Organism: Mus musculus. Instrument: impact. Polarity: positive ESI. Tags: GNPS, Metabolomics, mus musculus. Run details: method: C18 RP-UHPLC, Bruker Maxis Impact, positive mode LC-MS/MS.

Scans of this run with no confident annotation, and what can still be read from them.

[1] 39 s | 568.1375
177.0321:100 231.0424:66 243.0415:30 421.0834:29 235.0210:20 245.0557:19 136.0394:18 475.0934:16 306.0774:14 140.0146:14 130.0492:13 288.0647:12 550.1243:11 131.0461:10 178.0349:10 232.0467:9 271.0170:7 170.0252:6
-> Neutral losses: H2O to 550.1243. Small ions: 130.0492 C5H8NO3+. Tentative formulas, best first: C24H24F2N3O11+ (96% of fragment height); C21H25F3N3O12+ (96% of fragment height). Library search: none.

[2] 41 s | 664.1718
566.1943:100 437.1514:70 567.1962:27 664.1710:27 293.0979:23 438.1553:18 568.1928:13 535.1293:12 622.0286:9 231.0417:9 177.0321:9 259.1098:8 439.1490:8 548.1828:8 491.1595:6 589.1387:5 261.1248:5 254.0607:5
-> Neutral losses: H3PO4 to 566.1943, C5H7NO3 to 535.1293. Tentative formulas, best first: C37H31NO9P+ (93% of fragment height). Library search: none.

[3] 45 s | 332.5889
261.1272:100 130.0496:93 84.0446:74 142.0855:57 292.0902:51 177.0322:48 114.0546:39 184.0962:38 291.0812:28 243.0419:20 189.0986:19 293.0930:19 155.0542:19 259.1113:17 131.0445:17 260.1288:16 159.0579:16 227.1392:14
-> Small ions: 130.0496 C5H8NO3+, 114.0546 C5H8NO2+, 84.0446 C4H6NO+. No formula scored well. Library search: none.

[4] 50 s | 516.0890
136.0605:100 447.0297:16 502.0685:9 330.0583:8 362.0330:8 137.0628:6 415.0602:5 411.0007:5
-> Ion C14H24N5O12P2+, likely [M+H]+ of C14H23N5O12P2; structure open. Confidence 0.75.
Ranked candidates for C14H23N5O12P2 [M+H]+: 0.50 CC(O)C(O)COP(=O)(O)OP(=O)(O)OCC1OC(n2cnc3c(N)ncnc32)C(O)C1O; 0.50 something else
Annotated peaks: 447.0297 C10H17N4O12P2+ loss of C4H7N

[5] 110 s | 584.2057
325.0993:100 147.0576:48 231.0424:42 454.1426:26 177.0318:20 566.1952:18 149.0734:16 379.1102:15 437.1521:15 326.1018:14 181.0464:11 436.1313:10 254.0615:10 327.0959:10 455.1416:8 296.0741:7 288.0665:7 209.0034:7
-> Best ion formula, uncertain: C21H38N5O10S2+. Confidence 0.52.
Annotated peaks: 147.0576 C5H11N2OS+; 149.0734 C5H13N2OS+; 181.0464 C5H13N2OS2+; 566.1952 C21H36N5O9S2+ loss of H2O

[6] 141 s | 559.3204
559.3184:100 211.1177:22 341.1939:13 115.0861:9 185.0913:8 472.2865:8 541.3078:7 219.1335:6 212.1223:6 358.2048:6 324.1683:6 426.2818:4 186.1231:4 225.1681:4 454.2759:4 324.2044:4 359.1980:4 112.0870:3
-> Ion C23H43N8O8+, likely [M+H]+ of C23H42N8O8; structure open. Confidence 0.74.
Annotated peaks: 112.0870 C5H10N3+; 115.0861 C5H11N2O+; 185.0913 C8H13N2O3+; 186.1231 C8H16N3O2+; 225.1681 C9H19N7+•; 324.1683 C16H24N2O5+•; 324.2044 C20H26N3O+; 359.1980 C9H27N8O7+; 454.2759 C20H36N7O5+; 472.2865 C20H38N7O6+ loss of C3H5NO2; 541.3078 C23H41N8O7+ loss of H2O; 559.3184 C23H43N8O8+ precursor

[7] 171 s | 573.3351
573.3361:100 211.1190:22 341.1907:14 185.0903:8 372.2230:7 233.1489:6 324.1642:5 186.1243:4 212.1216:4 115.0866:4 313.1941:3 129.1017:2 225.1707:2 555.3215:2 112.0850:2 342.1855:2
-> Ion C24H45N8O8+, likely [M+H]+ of C24H44N8O8; structure open. Confidence 0.74.
Annotated peaks: 115.0866 C5H11N2O+; 129.1017 C6H13N2O+; 211.1190 C9H15N4O2+; 225.1707 C11H21N4O+; 372.2230 C16H30N5O5+; 555.3215 C24H43N8O7+ loss of H2O; 573.3361 C24H45N8O8+ precursor

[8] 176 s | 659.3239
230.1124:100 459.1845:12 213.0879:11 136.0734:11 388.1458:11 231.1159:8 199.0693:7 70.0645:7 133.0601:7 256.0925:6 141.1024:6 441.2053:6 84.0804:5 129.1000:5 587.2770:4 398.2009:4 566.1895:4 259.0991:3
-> Best ion formula, uncertain: C26H48N6NaO12+. This ion alone may not settle the call. Confidence 0.50.
Annotated peaks: 70.0645 C4H8N+; 84.0804 C5H10N+; 133.0601 C4H9N2O3+; 136.0734 C6H11NNaO+; 141.1024 C7H13N2O+; 230.1124 C9H16N3O4+

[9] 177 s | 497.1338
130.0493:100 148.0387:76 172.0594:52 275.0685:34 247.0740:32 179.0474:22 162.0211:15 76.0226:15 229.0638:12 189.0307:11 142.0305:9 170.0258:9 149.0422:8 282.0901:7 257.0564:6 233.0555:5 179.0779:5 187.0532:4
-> Ion C20H25N4O9S+, likely [M+H]+ of C20H24N4O9S; structure open. Likely class: Carboxylic acids and derivatives. Confidence 0.81.
Ranked candidates for C20H24N4O9S [M+H]+: 0.10 CC(=O)NC(CCC(=O)NC(CSC(=O)c1ccccc1NC=O)C(=O)NCC(=O)O)C(=O)O (in silico); 0.90 something else
Annotated peaks: 130.0493 C5H8NO3+; 148.0387 C8H6NO2+; 162.0211 C5H8NO3S+; 170.0258 C7H8NO2S+; 172.0594 C7H10NO4+; 179.0474 C5H11N2O3S+; 282.0901 C12H16N3O3S+

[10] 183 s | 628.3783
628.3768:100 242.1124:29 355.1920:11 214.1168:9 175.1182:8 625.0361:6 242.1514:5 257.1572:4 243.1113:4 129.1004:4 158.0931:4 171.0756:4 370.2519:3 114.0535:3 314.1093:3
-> Ion C27H50N9O8+, likely [M+H]+ of C27H49N9O8; structure open. Confidence 0.78.
Annotated peaks: 171.0756 C7H11N2O3+; 175.1182 C6H15N4O2+; 242.1124 C10H16N3O4+; 243.1113 C14H15N2O2+; 257.1572 C6H21N6O5+; 355.1920 C11H27N6O7+; 628.3768 C27H50N9O8+ precursor

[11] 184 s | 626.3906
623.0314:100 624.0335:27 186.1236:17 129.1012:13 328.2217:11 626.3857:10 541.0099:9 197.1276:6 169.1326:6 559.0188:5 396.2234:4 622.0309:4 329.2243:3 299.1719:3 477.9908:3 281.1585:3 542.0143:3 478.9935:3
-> Ion C29H52N7O8+, likely [M+H]+ of C29H51N7O8; structure open. Much of the strong signal is not assigned to this ion.

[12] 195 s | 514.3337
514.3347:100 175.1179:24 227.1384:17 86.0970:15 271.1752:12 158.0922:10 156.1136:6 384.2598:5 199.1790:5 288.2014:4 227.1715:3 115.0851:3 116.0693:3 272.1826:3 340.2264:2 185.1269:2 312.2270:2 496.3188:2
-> Ion C23H44N7O6+, likely [M+H]+ of C23H43N7O6; structure open. Confidence 0.78.
Annotated peaks: 86.0970 C5H12N+; 116.0693 C5H10NO2+; 158.0922 C6H12N3O2+; 175.1179 C6H15N4O2+; 185.1269 C9H17N2O2+; 199.1790 C11H23N2O+; 227.1384 C11H19N2O3+; 271.1752 C12H23N4O3+; 272.1826 C10H22N7O2+; 288.2014 C12H26N5O3+; 312.2270 C16H30N3O3+; 384.2598 C18H34N5O4+; 514.3347 C23H44N7O6+ precursor

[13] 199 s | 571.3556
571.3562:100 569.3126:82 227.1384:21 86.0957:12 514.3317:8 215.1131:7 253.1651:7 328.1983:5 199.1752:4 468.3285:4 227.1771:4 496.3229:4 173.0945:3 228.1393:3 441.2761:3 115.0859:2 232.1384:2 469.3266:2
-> Best ion formula, uncertain: C25H47N8O7+.

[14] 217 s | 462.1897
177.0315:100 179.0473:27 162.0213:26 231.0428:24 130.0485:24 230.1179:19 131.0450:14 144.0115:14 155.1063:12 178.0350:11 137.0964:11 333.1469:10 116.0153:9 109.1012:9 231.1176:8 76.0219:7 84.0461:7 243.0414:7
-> Ion C19H32N3O8S+, likely [M+H]+ of C19H31N3O8S; structure open. Likely class: Carboxylic acids and derivatives. Confidence 0.86.
Annotated peaks: 76.0219 C2H6NS+; 109.1012 C8H13+; 116.0153 C4H6NOS+; 130.0485 C5H8NO3+; 131.0450 C4H7N2O3+; 137.0964 C9H13O+; 144.0115 C5H6NO2S+; 155.1063 C9H15O2+; 162.0213 C5H8NO3S+; 179.0473 C5H11N2O3S+; 230.1179 C14H16NO2+; 243.0414 C9H11N2O4S+; 333.1469 C14H25N2O5S+

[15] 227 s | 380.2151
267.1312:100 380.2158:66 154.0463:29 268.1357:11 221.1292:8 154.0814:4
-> Ion C17H31N3NaO5+, likely [M+Na]+ of C17H31N3O5; structure open. Confidence 0.82.
Annotated peaks: 154.0463 C5H9NNaO3+; 154.0814 C3H12N3O4+; 267.1312 C11H20N2NaO4+; 380.2158 C17H31N3NaO5+ precursor

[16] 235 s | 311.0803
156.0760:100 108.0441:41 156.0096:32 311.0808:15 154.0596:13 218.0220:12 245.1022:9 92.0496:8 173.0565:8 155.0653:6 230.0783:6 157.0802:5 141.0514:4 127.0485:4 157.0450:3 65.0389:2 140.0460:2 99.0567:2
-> Likely Sulfadimethoxine, COc1cc(NS(=O)(=O)c2ccc(N)cc2)nc(OC)n1 (C12H14N4O4S, [M+H]+). Likely class: Benzene and substituted derivatives. Confidence 0.79.
Ranked candidates for C12H14N4O4S [M+H]+: 0.79 Sulfadimethoxine, COc1cc(NS(=O)(=O)c2ccc(N)cc2)nc(OC)n1; 0.09 sulphamoprine, COc1cc(OC)nc(NS(=O)(=O)c2ccc(N)cc2)n1; 0.05 Sulfadoxine, COc1ncnc(NS(=O)(=O)c2ccc(N)cc2)c1OC; 0.07 something else
Annotated peaks: 92.0496 C6H6N+ (*c1ccc(N)cc1); 108.0441 C6H6NO+; 154.0596 C6H8N3O2+ (*Nc1cc(OC)nc(OC)n1); 156.0096 C4H4N4OS+•; 156.0760 C6H10N3O2+ (*Nc1cc(OC)nc(OC)n1); 218.0220 C6H8N3O4S+ (*S(=O)(=O)Nc1cc(OC)nc(OC)n1); 245.1022 C12H13N4O2+ loss of H2O2S; 311.0808 C12H15N4O4S+ precursor

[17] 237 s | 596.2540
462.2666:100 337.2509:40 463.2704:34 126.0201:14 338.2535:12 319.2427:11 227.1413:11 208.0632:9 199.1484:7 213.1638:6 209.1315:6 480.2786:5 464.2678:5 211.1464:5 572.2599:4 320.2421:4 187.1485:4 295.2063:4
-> Tentatively 3-Sulfocholyltaurine, CC(CCC(=O)NCCS(=O)(=O)O)C1CCC2C3C(O)CC4CC(OS(=O)(=O)O)CCC4(C)C3CC(O)C12C or a related isomer (C26H45NO10S2, [M+H]+). Likely class: Steroids and steroid derivatives. Confidence 0.52.
Ranked candidates for C26H45NO10S2 [M+H]+: 0.40 3-Sulfocholyltaurine, CC(CCC(=O)NCCS(=O)(=O)O)C1CCC2C3C(O)CC4CC(OS(=O)(=O)O)CCC4(C)C3CC(O)C12C; 0.13 CC(CCC(=O)NCCS(=O)(=O)O)C1CCC2C3C(OS(=O)(=O)O)CC4CC(O)CCC4(C)C3CC(O)C12C; 0.06 CC(CCC(=O)NCCS(=O)(=O)O)C1CCC2C3C(OS(=O)(=O)O)C(O)C4CC(O)CCC4(C)C3CCC12C; 0.41 something else
Annotated peaks: 199.1484 C15H19+; 208.0632 C7H14NO4S+; 209.1315 C16H17+; 211.1464 C16H19+; 213.1638 C16H21+; 227.1413 C16H19O+; 319.2427 C21H35S+; 337.2509 C24H33O+; 464.2678 C22H42NO7S+

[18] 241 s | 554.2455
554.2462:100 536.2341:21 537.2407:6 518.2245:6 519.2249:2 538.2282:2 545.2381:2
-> Neutral losses: H2O to 536.2341, 2 H2O to 518.2245. No formula scored well. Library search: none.

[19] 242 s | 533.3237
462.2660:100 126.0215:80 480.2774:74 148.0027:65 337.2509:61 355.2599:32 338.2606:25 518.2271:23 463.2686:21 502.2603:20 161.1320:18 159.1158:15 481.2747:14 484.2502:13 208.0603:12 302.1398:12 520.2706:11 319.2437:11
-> Likely taurohyocholic acid, CC(CCC(=O)NCCS(=O)(=O)O)C1CCC2C3C(O)C(O)C4CC(O)CCC4(C)C3CCC12C or a close isomer (C26H45NO7S, [M+NH4]+). Likely class: Steroids and steroid derivatives. Confidence 0.79.
Ranked candidates for C26H45NO7S [M+NH4]+: 0.18 taurohyocholic acid, CC(CCC(=O)NCCS(=O)(=O)O)C1CCC2C3C(O)C(O)C4CC(O)CCC4(C)C3CCC12C; 0.06 CC(CCC(=O)NCCS(=O)(=O)O)C1CCC2C3(O)CCC4CC(O)CCC4(C)C3CC(O)C12C; 0.76 something else
Annotated peaks: 126.0215 C2H8NO3S+; 159.1158 C12H15+; 161.1320 C12H17+; 208.0603 C10H10NO4+; 302.1398 C14H24NO4S+; 319.2437 C21H35S+; 462.2660 C26H40NO4S+ loss of H9NO3; 480.2774 C26H42NO5S+ loss of 2 H2O + NH3

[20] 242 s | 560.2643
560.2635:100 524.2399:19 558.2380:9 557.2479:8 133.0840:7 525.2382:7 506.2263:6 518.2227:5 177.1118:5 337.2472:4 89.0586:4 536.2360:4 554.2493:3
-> Neutral losses: 2 H2O to 524.2399. Small ions: 89.0586 C4H9O2+. No formula scored well. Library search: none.

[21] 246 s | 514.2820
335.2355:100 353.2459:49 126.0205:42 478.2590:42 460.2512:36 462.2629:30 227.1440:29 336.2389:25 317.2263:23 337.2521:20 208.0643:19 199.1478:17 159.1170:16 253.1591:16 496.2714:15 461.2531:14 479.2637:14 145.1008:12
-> Tentatively 7-oxo-taurodeoxycholate, CC(CCC(=O)NCCS(=O)(=O)O)C1CCC2C3C(=O)CC4CC(O)CCC4(C)C3CC(O)C12C (C26H43NO7S, [M+H]+). Likely class: Steroids and steroid derivatives. Confidence 0.69.
Ranked candidates for C26H43NO7S [M+H]+: 0.69 7-oxo-taurodeoxycholate, CC(CCC(=O)NCCS(=O)(=O)O)C1CCC2C3C(=O)CC4CC(O)CCC4(C)C3CC(O)C12C; 0.31 something else
Annotated peaks: 145.1008 C11H13+; 159.1170 C12H15+; 199.1478 C15H19+; 253.1591 C18H21O+; 317.2263 C24H29+; 335.2355 C24H31O+; 337.2521 C24H33O+; 353.2459 C24H33O2+; 460.2512 C26H38NO4S+ loss of 3 H2O; 478.2590 C26H40NO5S+ loss of 2 H2O; 496.2714 C26H42NO6S+ loss of H2O

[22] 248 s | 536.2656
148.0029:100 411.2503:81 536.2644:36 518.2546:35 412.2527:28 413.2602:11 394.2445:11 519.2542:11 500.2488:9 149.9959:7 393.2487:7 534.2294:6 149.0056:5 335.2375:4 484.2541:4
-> Tentatively CC(CCC(=O)NCCS(=O)(=O)O)C1CCC2C3C(O)CC4CC(O)CCC4(C)C3CC(=O)C12C or a related isomer (C26H43NO7S, [M+Na]+). Likely class: Steroids and steroid derivatives. Confidence 0.62.
Annotated peaks: 413.2602 C22H39NO4S+•; 518.2546 C26H41NNaO6S+ loss of H2O; 536.2644 C26H43NNaO7S+ precursor

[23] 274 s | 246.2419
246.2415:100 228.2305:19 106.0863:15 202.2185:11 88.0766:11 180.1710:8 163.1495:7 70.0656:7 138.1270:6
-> The ion is C14H32NO2+. This scan alone may not settle the call.

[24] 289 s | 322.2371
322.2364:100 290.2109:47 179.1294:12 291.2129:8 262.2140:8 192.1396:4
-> Tentatively methyl 12-(5-hydroxy-6-methyl-2-pyridinyl)dodecanoate, COC(=O)CCCCCCCCCCCc1ccc(O)c(C)n1 or a related isomer (C19H31NO3, [M+H]+). Confidence 0.50.
Ranked candidates for C19H31NO3 [M+H]+: 0.27 methyl 12-(5-hydroxy-6-methyl-2-pyridinyl)dodecanoate, COC(=O)CCCCCCCCCCCc1ccc(O)c(C)n1; 0.73 something else
Annotated peaks: 179.1294 C11H17NO+•; 290.2109 C18H28NO2+ loss of CH4O; 322.2364 C19H32NO3+ precursor

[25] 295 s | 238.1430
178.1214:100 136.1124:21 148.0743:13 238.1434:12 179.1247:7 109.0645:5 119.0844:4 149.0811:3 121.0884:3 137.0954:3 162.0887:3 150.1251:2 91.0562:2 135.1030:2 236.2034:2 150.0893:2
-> Ion C13H20NO3+, likely [M+H]+ of C13H19NO3; structure open. Confidence 0.86.
Annotated peaks: 109.0645 C7H9O+; 136.1124 C9H14N+; 148.0743 C9H10NO+ loss of C4H10O2; 178.1214 C11H16NO+ loss of C2H4O2; 238.1434 C13H20NO3+ precursor
